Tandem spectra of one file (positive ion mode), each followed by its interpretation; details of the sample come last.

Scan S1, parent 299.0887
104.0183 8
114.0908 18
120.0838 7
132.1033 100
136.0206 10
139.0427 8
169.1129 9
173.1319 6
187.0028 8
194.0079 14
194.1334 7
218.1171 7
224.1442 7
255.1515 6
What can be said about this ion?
The ion is C13H19N2O2S2+. This scan alone may not settle the call. tR 3.1 min.

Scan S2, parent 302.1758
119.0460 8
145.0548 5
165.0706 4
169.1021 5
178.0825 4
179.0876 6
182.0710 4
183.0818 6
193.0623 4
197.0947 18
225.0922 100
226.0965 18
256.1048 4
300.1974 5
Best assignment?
Formula candidates: C18H24NO3+ 0.55. If right, neutral C18H23NO3, [M+H]+. Under C18H24NO3+: assigned ions: 225.0922 C15H13O2+, 197.0947 C14H13O+, 183.0818 C13H11O+, 169.1021 C13H13+. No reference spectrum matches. tR 3.2 min.

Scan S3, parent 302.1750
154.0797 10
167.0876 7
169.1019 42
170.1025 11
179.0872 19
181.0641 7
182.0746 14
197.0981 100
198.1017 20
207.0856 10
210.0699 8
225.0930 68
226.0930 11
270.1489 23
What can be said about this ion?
Precursor loses CH4O to 270.1489. By mass alone: 169.1019 C13H13+. Formula: undetermined. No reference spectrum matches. tR 3.3 min.

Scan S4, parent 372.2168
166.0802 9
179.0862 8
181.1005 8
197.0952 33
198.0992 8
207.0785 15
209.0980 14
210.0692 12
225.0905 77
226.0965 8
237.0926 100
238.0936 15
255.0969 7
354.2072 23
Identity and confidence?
Tentative composition C22H30NO4+. tR 3.4 min.

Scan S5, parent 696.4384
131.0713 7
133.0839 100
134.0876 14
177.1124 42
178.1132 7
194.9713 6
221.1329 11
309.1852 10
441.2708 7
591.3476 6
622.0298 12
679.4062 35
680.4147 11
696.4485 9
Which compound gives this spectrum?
Tentative composition C30H66NO16+. Some main peaks are unassigned, so the spectrum may be mixed. tR 3.4 min.

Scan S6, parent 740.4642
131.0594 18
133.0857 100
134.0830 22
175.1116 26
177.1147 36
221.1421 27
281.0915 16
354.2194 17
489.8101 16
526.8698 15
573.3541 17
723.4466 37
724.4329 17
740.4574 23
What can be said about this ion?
Tentative composition C32H70NO17+. This scan alone may not settle the call. tR 3.4 min.

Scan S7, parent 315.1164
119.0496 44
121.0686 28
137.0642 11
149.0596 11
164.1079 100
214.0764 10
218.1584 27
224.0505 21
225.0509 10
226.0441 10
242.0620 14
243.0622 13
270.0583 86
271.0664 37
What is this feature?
Precursor loses C2H7N to 270.0583. By mass alone: 164.1079 C10H14NO+. Formula candidates: C17H19N2O2S+ 0.45. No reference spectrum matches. tR 3.5 min.

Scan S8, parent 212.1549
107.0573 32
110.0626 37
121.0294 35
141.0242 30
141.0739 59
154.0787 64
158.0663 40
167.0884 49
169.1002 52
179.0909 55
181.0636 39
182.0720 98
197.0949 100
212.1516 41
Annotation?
Formula: undetermined. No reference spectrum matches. tR 3.5 min.

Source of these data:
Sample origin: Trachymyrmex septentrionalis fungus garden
Mass spectrometer: maXis
Material: fungus garden
Method: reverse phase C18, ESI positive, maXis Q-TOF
Extract: dichloromethane-methanol 2:1
Latitude and longitude as deposited: 35.88 N, 78.76 W
Study: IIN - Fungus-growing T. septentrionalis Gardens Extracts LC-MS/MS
